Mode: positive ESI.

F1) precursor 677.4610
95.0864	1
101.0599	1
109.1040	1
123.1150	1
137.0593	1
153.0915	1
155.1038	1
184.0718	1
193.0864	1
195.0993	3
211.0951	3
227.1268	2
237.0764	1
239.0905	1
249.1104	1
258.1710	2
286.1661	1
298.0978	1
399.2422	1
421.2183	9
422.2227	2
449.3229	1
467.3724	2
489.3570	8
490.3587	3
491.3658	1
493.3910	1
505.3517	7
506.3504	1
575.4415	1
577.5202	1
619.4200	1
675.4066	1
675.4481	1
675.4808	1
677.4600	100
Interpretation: Best ion formula, uncertain: C37H66NaO9+. RT 603 s.
Annotated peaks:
95.0864 = C7H11+
101.0599 = C5H9O2+
137.0593 = C8H9O2+
153.0915 = C9H13O2+
155.1038 = C7H16NaO2+
184.0718 = C9H12O4+•
193.0864 = C11H13O3+
195.0993 = C9H16NaO3+
227.1268 = C12H19O4+
237.0764 = C12H13O5+
239.0905 = C12H15O5+
249.1104 = C12H18NaO4+
421.2183 = C21H34NaO7+
449.3229 = C25H46NaO5+
467.3724 = C28H51O5+
489.3570 = C30H49O5+
677.4600 = precursor

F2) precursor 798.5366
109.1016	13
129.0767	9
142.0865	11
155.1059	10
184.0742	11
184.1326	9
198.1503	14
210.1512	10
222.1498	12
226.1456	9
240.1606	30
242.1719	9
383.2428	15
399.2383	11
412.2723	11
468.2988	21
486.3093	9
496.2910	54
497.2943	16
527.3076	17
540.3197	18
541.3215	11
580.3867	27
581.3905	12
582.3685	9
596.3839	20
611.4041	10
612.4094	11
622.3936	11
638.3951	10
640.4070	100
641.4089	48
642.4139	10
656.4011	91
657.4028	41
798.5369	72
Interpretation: Fragments with one fitting formula: 142.0865 C7H12NO2+, 109.1016 C8H13+. No confident formula. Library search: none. RT 605 s.

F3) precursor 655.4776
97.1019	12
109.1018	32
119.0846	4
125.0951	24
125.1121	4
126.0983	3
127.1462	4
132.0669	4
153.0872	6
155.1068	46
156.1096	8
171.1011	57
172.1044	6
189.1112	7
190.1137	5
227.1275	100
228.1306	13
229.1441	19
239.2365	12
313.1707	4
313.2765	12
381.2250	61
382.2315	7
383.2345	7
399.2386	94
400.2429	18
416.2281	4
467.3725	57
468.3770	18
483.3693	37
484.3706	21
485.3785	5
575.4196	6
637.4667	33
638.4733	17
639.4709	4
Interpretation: Best ion formula, uncertain: C37H67O9+. RT 606 s.
Annotated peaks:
97.1019 = C7H13+
109.1018 = C8H13+
119.0846 = C9H11+
125.0951 = C8H13O+
155.1068 = C9H15O2+
171.1011 = C9H15O3+
189.1112 = C9H17O4+
227.1275 = C12H19O4+
229.1441 = C12H21O4+
239.2365 = C16H31O+
399.2386 = C21H35O7+
467.3725 = C28H51O5+
483.3693 = C28H51O6+
637.4667 = C37H65O8+ (H2O lost)
638.4733 = C37H66O8+•

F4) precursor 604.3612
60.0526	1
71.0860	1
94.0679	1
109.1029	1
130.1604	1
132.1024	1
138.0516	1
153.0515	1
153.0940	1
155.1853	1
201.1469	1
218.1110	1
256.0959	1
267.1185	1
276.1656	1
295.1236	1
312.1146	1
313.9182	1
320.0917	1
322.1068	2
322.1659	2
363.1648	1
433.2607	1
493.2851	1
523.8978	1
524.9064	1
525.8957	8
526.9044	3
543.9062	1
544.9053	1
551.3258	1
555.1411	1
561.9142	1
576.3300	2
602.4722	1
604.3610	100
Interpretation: Neutral losses: C2H4 to 576.3300. Fragments with one fitting formula: 132.1024 C6H14NO2+, 71.0860 C5H11+. No confident formula. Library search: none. RT 610 s.

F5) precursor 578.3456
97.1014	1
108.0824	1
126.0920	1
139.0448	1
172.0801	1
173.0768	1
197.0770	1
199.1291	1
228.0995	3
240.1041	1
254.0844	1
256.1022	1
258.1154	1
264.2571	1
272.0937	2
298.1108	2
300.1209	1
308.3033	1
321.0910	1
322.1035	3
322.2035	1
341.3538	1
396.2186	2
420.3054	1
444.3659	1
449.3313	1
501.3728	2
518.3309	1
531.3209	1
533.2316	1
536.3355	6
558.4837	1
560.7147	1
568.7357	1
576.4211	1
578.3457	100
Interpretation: Best ion formula, uncertain: C33H49NNaO6+. This scan alone may not settle the call. RT 610 s.

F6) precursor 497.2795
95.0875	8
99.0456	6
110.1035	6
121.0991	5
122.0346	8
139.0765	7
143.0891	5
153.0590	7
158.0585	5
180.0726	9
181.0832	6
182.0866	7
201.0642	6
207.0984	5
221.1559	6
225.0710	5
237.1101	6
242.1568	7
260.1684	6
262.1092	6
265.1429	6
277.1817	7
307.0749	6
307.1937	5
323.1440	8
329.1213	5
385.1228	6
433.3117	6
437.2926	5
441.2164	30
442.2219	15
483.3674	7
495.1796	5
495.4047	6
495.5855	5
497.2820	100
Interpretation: Neutral losses: C4H8 to 441.2164. Fragments with one fitting formula: 122.0346 C5H4N3O+. No confident formula. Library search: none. RT 613 s.

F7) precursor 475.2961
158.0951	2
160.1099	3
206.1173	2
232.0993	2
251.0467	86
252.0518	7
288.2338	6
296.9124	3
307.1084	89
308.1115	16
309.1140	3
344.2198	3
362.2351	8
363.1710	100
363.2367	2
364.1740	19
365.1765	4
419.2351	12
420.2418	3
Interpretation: Likely formula C28H43O4P ([M+H]+, ion C28H44O4P+). Likely class: Organic phosphoric acids and derivatives. Confidence 0.89. RT 615 s.
Annotated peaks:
251.0467 = C12H12O4P+
307.1084 = C16H20O4P+
363.1710 = C20H28O4P+
419.2351 = C24H36O4P+ (C4H8 lost)
Structure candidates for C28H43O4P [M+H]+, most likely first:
bis(2,4-ditert-butylphenyl) hydrogen phosphate, CC(C)(C)c1ccc(OP(=O)(O)Oc2ccc(C(C)(C)C)cc2C(C)(C)C)c(C(C)(C)C)c1: 30%
bis(2,6-ditert-butylphenyl) hydrogen phosphate, CC(C)(C)c1cccc(C(C)(C)C)c1OP(=O)(O)Oc1c(C(C)(C)C)cccc1C(C)(C)C: 7%
CC(C)(C)CC(C)(C)c1ccc(OP(=O)(O)Oc2ccc(C(C)(C)CC(C)(C)C)cc2)cc1: 4%
bis(3,5-ditert-butylphenyl) hydrogen phosphate, CC(C)(C)c1cc(OP(=O)(O)Oc2cc(C(C)(C)C)cc(C(C)(C)C)c2)cc(C(C)(C)C)c1: 3%
other: 56%

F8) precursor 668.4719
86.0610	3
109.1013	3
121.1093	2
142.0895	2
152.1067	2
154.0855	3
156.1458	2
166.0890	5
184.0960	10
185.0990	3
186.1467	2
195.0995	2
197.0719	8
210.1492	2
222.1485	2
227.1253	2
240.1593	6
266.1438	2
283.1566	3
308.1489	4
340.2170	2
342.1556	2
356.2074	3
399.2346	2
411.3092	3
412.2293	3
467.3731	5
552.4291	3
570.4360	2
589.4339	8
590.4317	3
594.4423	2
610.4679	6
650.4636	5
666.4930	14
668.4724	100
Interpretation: Fragments with one fitting formula: 152.1067 C9H14NO+, 109.1013 C8H13+. No confident formula. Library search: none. RT 617 s.

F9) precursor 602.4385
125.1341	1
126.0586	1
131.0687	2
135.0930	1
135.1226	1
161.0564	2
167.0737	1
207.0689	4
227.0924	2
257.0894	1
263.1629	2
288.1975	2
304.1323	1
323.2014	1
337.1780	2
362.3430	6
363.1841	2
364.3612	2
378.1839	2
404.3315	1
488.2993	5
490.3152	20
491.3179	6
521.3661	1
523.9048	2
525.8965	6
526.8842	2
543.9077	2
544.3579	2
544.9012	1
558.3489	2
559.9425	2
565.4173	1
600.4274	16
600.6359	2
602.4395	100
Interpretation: Best ion formula, uncertain: C34H61NNaO6+. RT 617 s.

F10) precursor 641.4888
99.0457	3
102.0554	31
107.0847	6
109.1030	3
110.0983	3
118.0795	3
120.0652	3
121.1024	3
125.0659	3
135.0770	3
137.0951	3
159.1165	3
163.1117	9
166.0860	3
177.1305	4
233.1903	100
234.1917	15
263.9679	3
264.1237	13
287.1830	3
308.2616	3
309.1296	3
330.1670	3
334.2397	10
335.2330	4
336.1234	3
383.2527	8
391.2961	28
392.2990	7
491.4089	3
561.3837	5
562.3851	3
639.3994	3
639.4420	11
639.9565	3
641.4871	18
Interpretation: Fragments with one fitting formula: 163.1117 C11H15O+, 102.0554 C4H8NO2+. No confident formula. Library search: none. RT 617 s.

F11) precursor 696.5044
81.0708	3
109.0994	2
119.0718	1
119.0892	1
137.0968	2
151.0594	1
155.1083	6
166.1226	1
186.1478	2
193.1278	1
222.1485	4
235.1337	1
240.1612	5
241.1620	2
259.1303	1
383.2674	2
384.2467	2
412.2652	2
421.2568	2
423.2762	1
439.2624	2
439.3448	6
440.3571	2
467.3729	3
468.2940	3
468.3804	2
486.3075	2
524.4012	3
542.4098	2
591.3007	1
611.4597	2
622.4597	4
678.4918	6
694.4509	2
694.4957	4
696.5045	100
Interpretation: Best ion formula, uncertain: C39H70NO9+. This scan alone may not settle the call. RT 621 s.

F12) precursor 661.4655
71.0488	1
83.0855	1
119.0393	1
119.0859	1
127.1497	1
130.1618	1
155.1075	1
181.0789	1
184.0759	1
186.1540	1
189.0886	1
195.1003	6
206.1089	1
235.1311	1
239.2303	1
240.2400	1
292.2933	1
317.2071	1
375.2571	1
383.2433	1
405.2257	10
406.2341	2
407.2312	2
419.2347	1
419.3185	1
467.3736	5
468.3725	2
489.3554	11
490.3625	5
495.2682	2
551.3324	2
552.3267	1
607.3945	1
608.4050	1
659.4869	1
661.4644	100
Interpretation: Best ion formula, uncertain: C37H66NaO8+. Confidence 0.76. RT 626 s.
Annotated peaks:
71.0488 = C4H7O+
83.0855 = C6H11+
119.0859 = C9H11+
155.1075 = C9H15O2+
189.0886 = C10H14NaO2+
235.1311 = C12H20NaO3+
317.2071 = C18H30NaO3+
383.2433 = C21H35O6+
405.2257 = C21H34NaO6+
467.3736 = C28H51O5+
661.4644 = precursor

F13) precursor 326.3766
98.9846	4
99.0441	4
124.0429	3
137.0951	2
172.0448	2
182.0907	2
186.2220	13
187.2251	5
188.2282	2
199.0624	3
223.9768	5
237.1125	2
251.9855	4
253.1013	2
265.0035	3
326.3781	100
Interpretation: Best ion formula, uncertain: C22H48N+. This scan alone may not settle the call. RT 627 s.

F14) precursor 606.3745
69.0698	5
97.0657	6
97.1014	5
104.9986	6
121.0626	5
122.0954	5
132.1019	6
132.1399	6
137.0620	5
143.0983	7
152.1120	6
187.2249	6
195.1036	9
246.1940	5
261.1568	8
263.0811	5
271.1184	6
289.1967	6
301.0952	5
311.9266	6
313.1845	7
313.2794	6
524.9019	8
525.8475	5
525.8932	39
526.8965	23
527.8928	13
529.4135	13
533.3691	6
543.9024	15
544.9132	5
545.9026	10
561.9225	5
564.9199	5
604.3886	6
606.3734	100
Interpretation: Fragments with one fitting formula: 132.1019 C6H14NO2+, 97.1014 C7H13+, 69.0698 C5H9+. No confident formula. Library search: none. RT 636 s.

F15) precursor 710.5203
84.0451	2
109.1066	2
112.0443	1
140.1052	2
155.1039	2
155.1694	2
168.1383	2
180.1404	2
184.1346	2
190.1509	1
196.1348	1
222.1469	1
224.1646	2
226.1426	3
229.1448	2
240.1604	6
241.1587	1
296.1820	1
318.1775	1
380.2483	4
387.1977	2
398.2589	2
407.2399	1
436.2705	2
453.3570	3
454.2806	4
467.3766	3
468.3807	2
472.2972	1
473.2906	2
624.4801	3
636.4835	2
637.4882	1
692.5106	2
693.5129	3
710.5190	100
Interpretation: Best ion formula, uncertain: C40H72NO9+. RT 636 s.

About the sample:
Acquired on: impact
Preparation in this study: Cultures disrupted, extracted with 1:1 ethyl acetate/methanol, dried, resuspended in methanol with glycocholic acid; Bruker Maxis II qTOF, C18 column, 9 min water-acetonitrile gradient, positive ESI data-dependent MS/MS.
Run type: medium control
Medium: Soothill artificial sputum medium
Setting: static 24-well plate, 37 C
Time: 72 h
Dataset: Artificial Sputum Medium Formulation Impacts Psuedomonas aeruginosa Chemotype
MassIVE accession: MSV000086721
